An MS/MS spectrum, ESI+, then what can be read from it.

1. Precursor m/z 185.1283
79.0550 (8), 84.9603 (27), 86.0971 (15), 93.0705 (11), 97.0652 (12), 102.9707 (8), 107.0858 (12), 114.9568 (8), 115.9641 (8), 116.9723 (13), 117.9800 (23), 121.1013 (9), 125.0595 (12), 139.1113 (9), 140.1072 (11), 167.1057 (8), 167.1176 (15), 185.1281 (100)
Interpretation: Tentative composition C9H17N2O2+. Confidence 0.78. It comes off at 0.5 min.
Annotated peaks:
79.0550: C6H7+ (C3H10N2O2 lost)
86.0971: C5H12N+ (C4H5NO2 lost)
93.0705: C7H9+ (C2H8N2O2 lost)
97.0652: C6H9O+ (C3H8N2O lost)
107.0858: C8H11+ (CH6N2O2 lost)
125.0595: C7H9O2+ (C2H8N2 lost)
140.1072: C8H14NO+ (CH3NO lost)
167.1176: C9H15N2O+ (H2O lost)
185.1281: precursor

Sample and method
Source given for the study: environmental samples
Instrument: Q Exactive
Method: DDA acquisition, positive mode
Material: seawater dissolved organic matter
Title: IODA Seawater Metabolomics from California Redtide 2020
